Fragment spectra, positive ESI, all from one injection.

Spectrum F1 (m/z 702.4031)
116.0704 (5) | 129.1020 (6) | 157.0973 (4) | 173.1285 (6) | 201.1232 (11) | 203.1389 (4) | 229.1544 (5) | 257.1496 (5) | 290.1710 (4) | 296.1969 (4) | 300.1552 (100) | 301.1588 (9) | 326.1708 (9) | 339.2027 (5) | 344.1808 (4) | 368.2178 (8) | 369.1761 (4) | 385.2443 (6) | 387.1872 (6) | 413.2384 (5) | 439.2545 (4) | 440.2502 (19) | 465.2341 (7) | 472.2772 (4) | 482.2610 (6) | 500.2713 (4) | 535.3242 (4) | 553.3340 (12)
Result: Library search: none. Formula: undetermined. Fragments with one fitting formula: 116.0704 C5H10NO2+. Eluted at 3.8 min.

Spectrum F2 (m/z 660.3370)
116.0705 (2) | 127.0865 (7) = C6H11N2O+ | 129.1021 (4) | 136.0757 (2) | 155.0814 (26) = C7H11N2O2+ | 182.0811 (4) | 183.1491 (2) | 212.1028 (14) = C9H14N3O3+ | 230.1133 (3) | 239.1023 (6) = C11H15N2O4+ | 245.1128 (5) = C10H17N2O5+ | 250.1545 (4) = C13H20N3O2+ | 268.1656 (3) | 296.1239 (10) | 347.1716 (3) | 393.1765 (100) = C18H25N4O6+ | 394.1797 (13) | 451.2675 (3) | 506.2615 (2) | 660.3342 (3) = C31H46N7O9+ precursor
Result: Ion formula probably C31H46N7O9+. Estimated probability 0.52. Eluted at 2.7 min.

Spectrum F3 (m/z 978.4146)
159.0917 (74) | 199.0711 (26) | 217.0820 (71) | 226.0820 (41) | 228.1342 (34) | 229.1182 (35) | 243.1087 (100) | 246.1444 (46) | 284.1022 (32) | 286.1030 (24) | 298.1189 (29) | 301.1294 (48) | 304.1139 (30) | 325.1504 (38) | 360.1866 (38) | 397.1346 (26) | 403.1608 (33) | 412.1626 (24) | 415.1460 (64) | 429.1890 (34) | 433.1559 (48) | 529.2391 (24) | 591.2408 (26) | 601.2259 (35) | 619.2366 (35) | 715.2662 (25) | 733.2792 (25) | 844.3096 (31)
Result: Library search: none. Formula: undetermined. Fragments with one fitting formula: 159.0917 C10H11N2+. Possible markers: 159.0917 (tryptophan immonium). Eluted at 2.6 min.

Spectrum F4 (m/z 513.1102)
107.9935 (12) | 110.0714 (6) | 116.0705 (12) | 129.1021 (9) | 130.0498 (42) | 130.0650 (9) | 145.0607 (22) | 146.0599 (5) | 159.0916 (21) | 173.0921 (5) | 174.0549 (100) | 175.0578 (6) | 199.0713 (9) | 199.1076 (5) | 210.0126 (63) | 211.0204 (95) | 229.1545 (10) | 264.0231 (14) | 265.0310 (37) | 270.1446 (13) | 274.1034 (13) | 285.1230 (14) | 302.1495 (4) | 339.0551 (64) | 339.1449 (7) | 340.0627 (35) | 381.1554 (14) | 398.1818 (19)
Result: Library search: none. Ranked ion formulas (unconfirmed): C19H21N4O13+ 0.10. Fragments with one fitting formula: 173.0921 C7H13N2O3+, 159.0916 C10H11N2+, 145.0607 C5H9N2O3+, 130.0650 C9H8N+, 130.0498 C5H8NO3+, 116.0705 C5H10NO2+. Possible markers: 159.0916 (tryptophan immonium). Eluted at 2.7 min.

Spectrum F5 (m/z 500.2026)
116.0704 (3) | 120.0807 (41) = C8H10N+ | 129.1020 (2) | 130.0498 (3) | 132.0841 (8) | 136.0755 (8) = C8H10NO+ | 166.0862 (100) = C9H12NO2+ | 167.0895 (6) | 178.0861 (14) = C10H12NO2+ | 186.0912 (8) = C12H12NO+ | 206.0812 (3) | 211.1438 (2) | 215.1389 (6) = C10H19N2O3+ | 229.1547 (6) = C11H21N2O3+ | 232.0966 (13) = C13H14NO3+ | 249.1229 (4) = C13H17N2O3+ | 273.1627 (9) = C21H21+ | 278.1019 (11) = C14H16NO5+ | 295.1286 (31) = C14H19N2O5+ | 296.1326 (3) | 328.2225 (4) | 386.2465 (4)
Result: Ion formula probably C25H30N3O8+. Estimated probability 0.84. Eluted at 3.3 min.

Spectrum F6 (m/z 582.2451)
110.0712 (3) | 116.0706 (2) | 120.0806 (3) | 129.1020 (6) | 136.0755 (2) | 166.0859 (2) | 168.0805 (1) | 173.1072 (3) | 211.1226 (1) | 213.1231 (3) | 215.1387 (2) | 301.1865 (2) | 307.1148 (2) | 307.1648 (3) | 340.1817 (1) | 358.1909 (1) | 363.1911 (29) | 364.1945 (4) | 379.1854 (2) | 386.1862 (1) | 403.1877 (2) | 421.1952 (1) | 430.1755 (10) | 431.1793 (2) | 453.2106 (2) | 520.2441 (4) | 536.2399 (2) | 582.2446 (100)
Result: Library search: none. Ranked ion formulas (unconfirmed): C30H36N3O9+ 0.36. Fragments with one fitting formula: 173.1072 C11H13N2+, 120.0806 C8H10N+, 116.0706 C5H10NO2+, 110.0712 C5H8N3+. Eluted at 2.5 min.

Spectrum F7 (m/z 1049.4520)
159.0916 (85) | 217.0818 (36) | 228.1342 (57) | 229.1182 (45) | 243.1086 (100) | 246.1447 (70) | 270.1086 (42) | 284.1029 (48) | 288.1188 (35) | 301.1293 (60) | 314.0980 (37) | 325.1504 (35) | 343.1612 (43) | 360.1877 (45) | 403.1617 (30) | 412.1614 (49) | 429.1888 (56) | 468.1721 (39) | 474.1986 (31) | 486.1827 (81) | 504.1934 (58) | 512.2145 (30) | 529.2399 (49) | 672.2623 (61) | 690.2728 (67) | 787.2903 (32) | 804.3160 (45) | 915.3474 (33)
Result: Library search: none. Formula: undetermined. Fragments with one fitting formula: 159.0916 C10H11N2+. Possible markers: 159.0916 (tryptophan immonium). Eluted at 2.6 min.

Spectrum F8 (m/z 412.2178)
101.0596 (5) = C5H9O2+ | 109.0284 (9) = C6H5O2+ | 110.0713 (9) | 111.0440 (15) = C6H7O2+ | 113.0595 (13) = C6H9O2+ | 116.0705 (20) = C5H10NO2+ | 120.0807 (9) = C8H10N+ | 125.0595 (6) = C7H9O2+ | 127.0752 (18) = C7H11O2+ | 129.1021 (15) | 130.0862 (4) | 136.0755 (4) | 141.0545 (19) = C7H9O3+ | 155.0701 (100) = C8H11O3+ | 156.0732 (7) | 170.0811 (10) = C8H12NO3+ | 173.0807 (59) = C8H13O4+ | 183.1127 (4) | 183.1492 (7) | 198.0759 (77) = C9H12NO4+ | 199.0794 (4) | 199.1075 (6) | 203.1023 (13) | 229.1544 (9) | 245.0922 (3) | 297.1448 (8) | 331.0366 (4) | 412.2203 (4) = C17H34NO10+ precursor
Result: Ion formula probably C17H34NO10+. Estimated probability 0.59. Eluted at 2.6 min.

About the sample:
Organism: Streptomyces sp.
Instrument: Q Exactive
Sample metadata: time: 14 days; medium: ISP-2 agar; method: C18 reversed phase, positive mode DDA, Q Exactive; extract: methanol; material: culture extract
Data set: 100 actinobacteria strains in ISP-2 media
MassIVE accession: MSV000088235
